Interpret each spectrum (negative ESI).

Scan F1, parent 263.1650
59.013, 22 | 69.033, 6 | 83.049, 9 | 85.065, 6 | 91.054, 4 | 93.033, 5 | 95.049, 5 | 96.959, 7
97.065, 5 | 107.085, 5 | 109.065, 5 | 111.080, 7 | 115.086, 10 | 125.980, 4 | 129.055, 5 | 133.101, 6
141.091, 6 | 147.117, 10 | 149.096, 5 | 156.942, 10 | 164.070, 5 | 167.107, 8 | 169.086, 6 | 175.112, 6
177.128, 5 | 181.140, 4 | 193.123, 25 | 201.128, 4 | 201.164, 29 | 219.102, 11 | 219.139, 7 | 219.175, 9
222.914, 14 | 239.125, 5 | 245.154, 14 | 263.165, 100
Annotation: Composition C16H23O3-; not identified further. This scan alone may not settle the call. Retention 1.8 min. Energy setting: 35.

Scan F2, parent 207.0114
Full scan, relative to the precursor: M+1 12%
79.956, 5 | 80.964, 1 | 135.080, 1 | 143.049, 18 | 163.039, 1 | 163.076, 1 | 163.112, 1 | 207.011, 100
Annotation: Tentatively 2-Naphthalenesulfonic acid, O=S(=O)(O)c1ccc2ccccc2c1 (C10H8O3S, [M-H]-). Retention 1.8 min. Energy setting: 35.

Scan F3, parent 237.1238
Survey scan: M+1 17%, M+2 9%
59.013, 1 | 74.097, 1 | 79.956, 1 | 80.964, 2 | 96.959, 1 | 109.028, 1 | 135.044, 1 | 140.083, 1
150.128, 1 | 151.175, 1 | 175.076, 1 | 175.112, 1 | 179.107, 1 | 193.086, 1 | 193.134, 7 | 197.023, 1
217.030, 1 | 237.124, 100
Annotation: Composition C12H17N2O3-; not identified further. This scan alone may not settle the call. Retention 1.8 min. Energy setting: 35.

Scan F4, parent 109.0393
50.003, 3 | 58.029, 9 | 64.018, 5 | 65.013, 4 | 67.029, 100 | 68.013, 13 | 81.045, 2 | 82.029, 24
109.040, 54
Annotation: Neutral losses: HCN to 82.029, C2H2O to 67.029. Retention 1.8 min. Energy setting: 35.

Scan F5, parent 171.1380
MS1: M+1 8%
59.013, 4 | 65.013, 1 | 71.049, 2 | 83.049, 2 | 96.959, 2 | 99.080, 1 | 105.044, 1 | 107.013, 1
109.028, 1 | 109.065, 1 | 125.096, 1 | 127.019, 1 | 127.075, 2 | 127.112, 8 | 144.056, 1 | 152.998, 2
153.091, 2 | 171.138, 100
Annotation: Ion formula probably C10H19O2-. The call may need more than this one scan. Retention 1.8 min. Energy setting: 35.

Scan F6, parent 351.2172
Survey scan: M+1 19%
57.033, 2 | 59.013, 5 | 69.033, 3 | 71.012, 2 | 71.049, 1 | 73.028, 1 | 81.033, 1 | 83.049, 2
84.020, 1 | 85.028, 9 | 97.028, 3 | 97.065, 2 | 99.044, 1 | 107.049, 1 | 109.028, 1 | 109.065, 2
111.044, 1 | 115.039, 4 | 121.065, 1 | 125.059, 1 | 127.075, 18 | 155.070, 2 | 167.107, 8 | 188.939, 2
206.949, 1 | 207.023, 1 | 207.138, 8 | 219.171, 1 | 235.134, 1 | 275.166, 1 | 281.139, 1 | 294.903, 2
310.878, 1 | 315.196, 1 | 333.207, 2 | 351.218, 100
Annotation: C20H31O5-; most likely C20H32O5 as [M-H]-. No structure assigned. Retention 1.8 min. Energy setting: 35.

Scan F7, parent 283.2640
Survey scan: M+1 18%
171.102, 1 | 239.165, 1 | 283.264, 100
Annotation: Composition C18H35O2-; not identified further. This scan alone may not settle the call. Retention 1.8 min. Energy setting: 35.

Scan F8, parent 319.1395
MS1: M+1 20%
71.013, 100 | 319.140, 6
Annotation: Ion formula probably C14H23O8-. Retention 1.8 min. Energy setting: 35.

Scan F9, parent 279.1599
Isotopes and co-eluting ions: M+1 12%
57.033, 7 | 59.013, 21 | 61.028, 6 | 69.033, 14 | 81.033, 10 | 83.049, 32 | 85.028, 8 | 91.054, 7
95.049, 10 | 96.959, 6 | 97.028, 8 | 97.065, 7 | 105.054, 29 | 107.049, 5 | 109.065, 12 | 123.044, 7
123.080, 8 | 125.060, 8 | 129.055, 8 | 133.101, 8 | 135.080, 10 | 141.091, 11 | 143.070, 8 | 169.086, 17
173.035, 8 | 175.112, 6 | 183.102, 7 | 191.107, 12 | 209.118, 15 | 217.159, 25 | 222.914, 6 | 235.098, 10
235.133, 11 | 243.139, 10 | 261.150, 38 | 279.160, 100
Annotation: Composition C16H23O4-; not identified further. This scan alone may not settle the call. Retention 1.9 min. Energy setting: 35.

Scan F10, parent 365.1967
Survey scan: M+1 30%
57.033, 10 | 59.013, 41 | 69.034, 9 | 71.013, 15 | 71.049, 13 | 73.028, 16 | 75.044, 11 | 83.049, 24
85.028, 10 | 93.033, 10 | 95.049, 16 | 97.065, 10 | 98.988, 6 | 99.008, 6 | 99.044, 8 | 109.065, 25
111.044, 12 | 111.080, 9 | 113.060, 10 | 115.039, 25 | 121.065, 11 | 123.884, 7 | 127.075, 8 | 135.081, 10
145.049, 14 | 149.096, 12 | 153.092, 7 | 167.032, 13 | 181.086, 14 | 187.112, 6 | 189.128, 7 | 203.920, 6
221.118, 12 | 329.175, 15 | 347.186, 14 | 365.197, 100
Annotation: Composition C20H29O6-; not identified further. This scan alone may not settle the call. Retention 1.9 min. Energy setting: 35.

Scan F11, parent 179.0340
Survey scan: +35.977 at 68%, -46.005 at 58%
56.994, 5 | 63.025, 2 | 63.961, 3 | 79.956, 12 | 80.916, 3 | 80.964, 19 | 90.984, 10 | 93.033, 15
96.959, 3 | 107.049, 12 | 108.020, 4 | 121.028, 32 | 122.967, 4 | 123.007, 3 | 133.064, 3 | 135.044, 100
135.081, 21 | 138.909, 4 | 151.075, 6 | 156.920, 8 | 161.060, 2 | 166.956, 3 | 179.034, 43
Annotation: Neutral losses: CO2 to 135.044, C3H2O3 to 93.033. Retention 1.9 min. Energy setting: 35.

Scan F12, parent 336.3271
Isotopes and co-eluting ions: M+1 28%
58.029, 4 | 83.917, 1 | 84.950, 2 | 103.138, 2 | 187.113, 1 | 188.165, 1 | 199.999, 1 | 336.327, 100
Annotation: Ion formula probably C22H42NO-. This scan alone may not settle the call. Retention 1.9 min. Energy setting: 35.

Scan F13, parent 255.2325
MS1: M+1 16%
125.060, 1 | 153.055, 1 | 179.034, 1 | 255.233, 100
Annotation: C16H31O2-; most likely C16H32O2 as [M-H]-. No structure assigned. Retention 1.9 min. Energy setting: 35.

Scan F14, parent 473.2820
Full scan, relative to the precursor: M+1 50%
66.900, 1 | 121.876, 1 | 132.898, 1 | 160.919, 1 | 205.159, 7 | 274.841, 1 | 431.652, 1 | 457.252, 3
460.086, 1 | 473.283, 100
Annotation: Ion formula probably C28H42O4P-. This scan alone may not settle the call. Retention 1.9 min. Energy setting: 35.
Assigned peaks: 205.159 C14H21O-; 457.252 C27H38O4P-; 473.283 C28H42O4P- (precursor)
Ranked candidates for C28H43O4P [M-H]-: bis(3,5-ditert-butyl-4-hydroxyphenyl)phosphinic acid, CC(C)(C)c1cc(P(=O)(O)c2cc(C(C)(C)C)c(O)c(C(C)(C)C)c2)cc(C(C)(C)C)c1O (0.23); bis(2,4-ditert-butylphenyl) hydrogen phosphate, CC(C)(C)c1ccc(OP(=O)(O)Oc2ccc(C(C)(C)C)cc2C(C)(C)C)c(C(C)(C)C)c1 (0.10); CC(C)(C)CC(C)(C)c1ccc(OP(=O)(O)Oc2ccc(C(C)(C)CC(C)(C)C)cc2)cc1 (0.04); something else (0.63)

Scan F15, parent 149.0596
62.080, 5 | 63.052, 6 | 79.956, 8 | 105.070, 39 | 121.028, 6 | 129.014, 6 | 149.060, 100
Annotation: Neutral losses: C2H4 to 121.028, CO2 to 105.070. Retention 2.0 min. Energy setting: 35.

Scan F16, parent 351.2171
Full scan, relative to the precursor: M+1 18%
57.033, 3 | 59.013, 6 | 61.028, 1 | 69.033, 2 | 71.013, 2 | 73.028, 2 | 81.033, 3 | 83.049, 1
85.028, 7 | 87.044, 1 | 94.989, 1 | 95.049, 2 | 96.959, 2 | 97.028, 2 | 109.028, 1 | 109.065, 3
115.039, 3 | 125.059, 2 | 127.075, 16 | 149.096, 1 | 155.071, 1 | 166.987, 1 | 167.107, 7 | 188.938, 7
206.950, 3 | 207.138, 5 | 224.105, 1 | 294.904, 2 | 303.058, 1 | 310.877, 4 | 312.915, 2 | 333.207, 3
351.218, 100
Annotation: C20H31O5-; most likely C20H32O5 as [M-H]-. No structure assigned. Retention 2.0 min. Energy setting: 35.

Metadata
Mass spectrometer: Q Exactive
Preparation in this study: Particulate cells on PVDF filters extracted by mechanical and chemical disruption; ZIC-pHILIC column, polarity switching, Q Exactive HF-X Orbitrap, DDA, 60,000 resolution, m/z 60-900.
Run type: pooled QC
Method: HILIC negative mode DDA
Sample metadata: chromatography: HILIC; SeQuant ZIC- pHILIC (150 x 2.1mm,5um); material: Marine particulate matter
Data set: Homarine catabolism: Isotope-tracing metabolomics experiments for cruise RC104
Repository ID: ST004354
